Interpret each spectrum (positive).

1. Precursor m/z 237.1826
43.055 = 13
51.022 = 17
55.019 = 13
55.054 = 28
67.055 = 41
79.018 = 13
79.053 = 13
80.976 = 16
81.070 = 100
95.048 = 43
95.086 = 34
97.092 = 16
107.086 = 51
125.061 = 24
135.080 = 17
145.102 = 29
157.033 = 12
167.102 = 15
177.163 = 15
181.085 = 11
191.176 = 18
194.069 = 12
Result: Neutral losses: CH2O2 to 191.176, C2H4O2 to 177.163. By mass alone: 55.054 C4H7+, 51.022 C4H3+.

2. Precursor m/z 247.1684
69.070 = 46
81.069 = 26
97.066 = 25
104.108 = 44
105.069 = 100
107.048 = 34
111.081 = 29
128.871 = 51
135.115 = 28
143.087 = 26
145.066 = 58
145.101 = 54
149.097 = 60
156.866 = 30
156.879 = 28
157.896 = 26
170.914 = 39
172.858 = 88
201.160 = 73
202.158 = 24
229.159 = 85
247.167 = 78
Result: Neutral losses: H2O to 229.159. By mass alone: 145.101 C11H13+, 111.081 C7H11O+, 105.069 C8H9+, 69.070 C5H9+.

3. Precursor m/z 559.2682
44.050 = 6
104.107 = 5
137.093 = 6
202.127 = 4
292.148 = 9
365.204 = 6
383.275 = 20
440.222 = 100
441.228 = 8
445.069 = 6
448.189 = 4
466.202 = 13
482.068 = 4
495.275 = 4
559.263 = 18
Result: Best ion formula, uncertain: C35H35N4O3+. (p = 0.57).
Assigned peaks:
559.263 = C35H35N4O3+ (precursor)
448.189 = C30H26NO3+
440.222 = C29H30NO3+
104.107 = C5H14NO+
44.050 = C2H6N+

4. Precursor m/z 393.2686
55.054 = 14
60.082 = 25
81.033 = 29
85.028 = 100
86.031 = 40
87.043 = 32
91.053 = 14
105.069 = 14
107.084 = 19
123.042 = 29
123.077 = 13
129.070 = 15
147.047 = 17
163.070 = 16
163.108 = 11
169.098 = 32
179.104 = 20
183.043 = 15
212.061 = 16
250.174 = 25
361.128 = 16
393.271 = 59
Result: By mass alone: 129.070 C10H9+, 105.069 C8H9+, 87.043 C4H7O2+, 85.028 C4H5O2+, 81.033 C5H5O+, 60.082 C3H10N+, 55.054 C4H7+. Commonly read as 85.028 (the acylcarnitine marker), though other structures fit.

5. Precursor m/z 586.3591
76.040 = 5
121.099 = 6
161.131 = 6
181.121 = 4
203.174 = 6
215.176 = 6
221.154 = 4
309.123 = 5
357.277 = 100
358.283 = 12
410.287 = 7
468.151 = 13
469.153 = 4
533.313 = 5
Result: Best ion formula, uncertain: C30H52NO10+. (p = 0.57).
Ranked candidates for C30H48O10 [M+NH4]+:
hyodeoxycholate 6-O-(beta-glucuronate), CC(CCC(=O)O)C1CCC2C3CC(OC4OC(C(=O)O)C(O)C(O)C4O)C4CC(O)CCC4(C)C3CCC12C 0.07
CC(CCC(=O)O)C1CCC2C3C(O)CC4CC(OC5OC(C(=O)O)C(O)C(O)C5O)CCC4(C)C3CCC12C 0.04
deoxycholic acid 3-glucuronide, CC(CCC(=O)O)C1CCC2C3CCC4CC(OC5OC(C(=O)O)C(O)C(O)C5O)CCC4(C)C3CC(O)C12C 0.04
something else 0.85
Assigned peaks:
357.277 = C24H37O2+
221.154 = C14H21O2+
181.121 = C11H17O2+

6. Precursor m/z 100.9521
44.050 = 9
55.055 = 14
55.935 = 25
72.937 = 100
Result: Not annotated.

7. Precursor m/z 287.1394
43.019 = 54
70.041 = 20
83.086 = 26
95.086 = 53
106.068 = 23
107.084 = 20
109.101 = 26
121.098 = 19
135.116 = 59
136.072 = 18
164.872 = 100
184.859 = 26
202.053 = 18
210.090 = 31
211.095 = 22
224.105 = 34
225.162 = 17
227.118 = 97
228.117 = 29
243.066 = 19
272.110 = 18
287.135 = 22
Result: Neutral losses: C2H4O2 to 227.118. By mass alone: 109.101 C8H13+, 95.086 C7H11+, 83.086 C6H11+, 43.019 C2H3O+.

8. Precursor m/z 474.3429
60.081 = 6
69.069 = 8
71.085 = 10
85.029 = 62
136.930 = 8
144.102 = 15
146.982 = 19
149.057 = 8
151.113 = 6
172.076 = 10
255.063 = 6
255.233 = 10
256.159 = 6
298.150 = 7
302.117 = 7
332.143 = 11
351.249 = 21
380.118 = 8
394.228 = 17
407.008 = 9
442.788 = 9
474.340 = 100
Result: By mass alone: 144.102 C7H14NO2+, 85.029 C4H5O2+, 71.085 C5H11+, 69.069 C5H9+, 60.081 C3H10N+. Commonly read as 85.029 (the acylcarnitine marker), though other structures fit.

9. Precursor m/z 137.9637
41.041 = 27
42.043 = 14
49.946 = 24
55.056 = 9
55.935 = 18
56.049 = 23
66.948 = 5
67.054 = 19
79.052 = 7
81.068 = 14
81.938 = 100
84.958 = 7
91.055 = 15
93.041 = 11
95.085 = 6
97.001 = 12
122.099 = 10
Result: No annotation.

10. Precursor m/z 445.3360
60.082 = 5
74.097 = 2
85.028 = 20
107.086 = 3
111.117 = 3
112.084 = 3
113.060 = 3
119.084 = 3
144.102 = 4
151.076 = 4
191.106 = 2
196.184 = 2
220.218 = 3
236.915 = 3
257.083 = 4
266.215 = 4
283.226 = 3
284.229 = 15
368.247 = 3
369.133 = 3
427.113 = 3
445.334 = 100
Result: By mass alone: 144.102 C7H14NO2+, 113.060 C6H9O2+, 111.117 C8H15+, 107.086 C8H11+, 85.028 C4H5O2+, 74.097 C4H12N+. Commonly read as 85.028 (the acylcarnitine marker), though other structures fit.

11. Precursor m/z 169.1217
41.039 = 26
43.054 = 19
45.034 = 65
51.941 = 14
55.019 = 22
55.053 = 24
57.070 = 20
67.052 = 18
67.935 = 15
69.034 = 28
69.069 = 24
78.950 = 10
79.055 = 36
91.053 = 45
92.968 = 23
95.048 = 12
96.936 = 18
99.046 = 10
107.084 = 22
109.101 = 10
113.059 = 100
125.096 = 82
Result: Likely formula C10H16O2 ([M+H]+, ion C10H17O2+). (p = 0.71).
Assigned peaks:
125.096 = C8H13O+ loss of C2H4O
113.059 = C6H9O2+ loss of C4H8
109.101 = C8H13+ loss of C2H4O2
79.055 = C6H7+ loss of C4H10O2
69.069 = C5H9+
69.034 = C4H5O+
57.070 = C4H9+
55.053 = C4H7+
45.034 = C2H5O+
43.054 = C3H7+
41.039 = C3H5+

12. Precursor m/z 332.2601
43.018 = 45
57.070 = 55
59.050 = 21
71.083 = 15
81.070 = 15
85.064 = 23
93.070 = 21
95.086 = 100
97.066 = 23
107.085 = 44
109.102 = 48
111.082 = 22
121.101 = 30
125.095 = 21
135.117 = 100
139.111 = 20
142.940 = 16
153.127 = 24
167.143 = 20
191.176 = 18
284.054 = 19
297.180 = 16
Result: By mass alone: 167.143 C11H19O+, 153.127 C10H17O+, 135.117 C10H15+, 121.101 C9H13+, 107.085 C8H11+, 95.086 C7H11+, 93.070 C7H9+, 81.070 C6H9+, 59.050 C3H7O+, 57.070 C4H9+, 43.018 C2H3O+. Candidate ion formulas, none certain: C18H38NO2S+ (66% of fragment height).

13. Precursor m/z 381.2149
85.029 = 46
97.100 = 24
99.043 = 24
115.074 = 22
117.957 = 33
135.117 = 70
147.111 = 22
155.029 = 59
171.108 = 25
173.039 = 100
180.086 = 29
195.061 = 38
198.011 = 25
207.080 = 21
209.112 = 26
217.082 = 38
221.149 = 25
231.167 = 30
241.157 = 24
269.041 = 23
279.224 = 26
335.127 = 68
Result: By mass alone: 135.117 C10H15+, 97.100 C7H13+, 85.029 C4H5O2+.

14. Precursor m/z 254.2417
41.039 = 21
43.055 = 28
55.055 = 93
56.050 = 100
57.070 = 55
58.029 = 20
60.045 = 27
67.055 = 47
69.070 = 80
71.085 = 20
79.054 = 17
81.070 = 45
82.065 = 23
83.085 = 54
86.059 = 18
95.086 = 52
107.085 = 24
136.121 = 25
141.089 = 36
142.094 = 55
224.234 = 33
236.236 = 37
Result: By mass alone: 43.055 C3H7+, 41.039 C3H5+.

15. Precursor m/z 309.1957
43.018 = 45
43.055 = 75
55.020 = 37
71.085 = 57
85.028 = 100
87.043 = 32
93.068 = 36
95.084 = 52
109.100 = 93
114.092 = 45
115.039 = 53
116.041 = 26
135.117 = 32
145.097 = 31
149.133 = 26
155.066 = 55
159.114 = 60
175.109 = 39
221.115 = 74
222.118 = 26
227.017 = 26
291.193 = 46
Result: By mass alone: 145.097 C6H13N2O2+, 135.117 C10H15+, 114.092 C6H12NO+, 109.100 C8H13+, 85.028 C4H5O2+, 71.085 C5H11+, 43.055 C3H7+, 43.018 C2H3O+.

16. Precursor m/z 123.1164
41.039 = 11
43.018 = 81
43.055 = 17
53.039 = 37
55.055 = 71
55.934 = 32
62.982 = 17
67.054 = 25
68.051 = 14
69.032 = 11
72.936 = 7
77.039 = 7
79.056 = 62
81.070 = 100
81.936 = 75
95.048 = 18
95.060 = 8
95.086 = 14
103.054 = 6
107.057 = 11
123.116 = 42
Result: Best ion formula, uncertain: C9H15+.

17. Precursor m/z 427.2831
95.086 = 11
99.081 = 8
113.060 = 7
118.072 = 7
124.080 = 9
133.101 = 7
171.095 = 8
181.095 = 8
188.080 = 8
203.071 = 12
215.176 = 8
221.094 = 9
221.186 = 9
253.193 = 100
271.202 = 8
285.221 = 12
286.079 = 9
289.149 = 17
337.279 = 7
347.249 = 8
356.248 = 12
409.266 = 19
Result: Best ion formula, uncertain: C27H39O4+.

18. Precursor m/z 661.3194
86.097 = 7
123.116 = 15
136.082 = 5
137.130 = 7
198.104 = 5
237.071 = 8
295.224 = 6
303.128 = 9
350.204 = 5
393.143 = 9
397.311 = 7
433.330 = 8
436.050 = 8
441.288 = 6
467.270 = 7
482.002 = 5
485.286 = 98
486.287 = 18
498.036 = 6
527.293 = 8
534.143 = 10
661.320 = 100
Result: Neutral losses: C6H8O6 to 485.286. By mass alone: 123.116 C9H15+.

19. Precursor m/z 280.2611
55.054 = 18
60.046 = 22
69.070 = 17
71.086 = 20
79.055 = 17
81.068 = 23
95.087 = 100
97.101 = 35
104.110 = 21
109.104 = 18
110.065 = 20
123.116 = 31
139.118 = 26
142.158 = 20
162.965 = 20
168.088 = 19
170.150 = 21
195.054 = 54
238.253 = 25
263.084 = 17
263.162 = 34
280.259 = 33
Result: By mass alone: 142.158 C9H20N+, 123.116 C9H15+, 79.055 C6H7+, 71.086 C5H11+, 69.070 C5H9+, 55.054 C4H7+.

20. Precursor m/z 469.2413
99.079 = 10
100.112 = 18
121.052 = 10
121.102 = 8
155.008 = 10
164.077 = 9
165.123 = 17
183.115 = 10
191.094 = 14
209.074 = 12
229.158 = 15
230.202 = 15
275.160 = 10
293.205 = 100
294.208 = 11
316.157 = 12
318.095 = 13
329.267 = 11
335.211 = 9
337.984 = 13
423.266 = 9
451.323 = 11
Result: By mass alone: 165.123 C6H17N2O3+, 100.112 C6H14N+.

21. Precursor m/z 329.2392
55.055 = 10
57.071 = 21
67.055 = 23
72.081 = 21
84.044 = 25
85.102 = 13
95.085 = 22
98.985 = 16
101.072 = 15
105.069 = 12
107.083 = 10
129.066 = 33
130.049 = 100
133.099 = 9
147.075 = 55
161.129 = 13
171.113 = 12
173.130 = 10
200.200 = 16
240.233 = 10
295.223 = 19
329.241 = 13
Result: By mass alone: 105.069 C8H9+, 85.102 C6H13+, 84.044 C4H6NO+, 72.081 C4H10N+, 67.055 C5H7+, 57.071 C4H9+, 55.055 C4H7+. Commonly read as 84.044 (glutamate or glutamine fragment), though other structures fit.

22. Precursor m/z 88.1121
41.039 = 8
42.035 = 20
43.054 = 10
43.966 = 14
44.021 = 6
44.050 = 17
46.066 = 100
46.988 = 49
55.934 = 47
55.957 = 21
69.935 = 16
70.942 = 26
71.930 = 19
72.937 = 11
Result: Likely formula C5H13N ([M+H]+, ion C5H14N+). Some main peaks are unassigned, so the spectrum may be mixed.

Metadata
Organism or sample type: Homo sapiens
Instrument: 6545 Q-TOF LC/MS
Title: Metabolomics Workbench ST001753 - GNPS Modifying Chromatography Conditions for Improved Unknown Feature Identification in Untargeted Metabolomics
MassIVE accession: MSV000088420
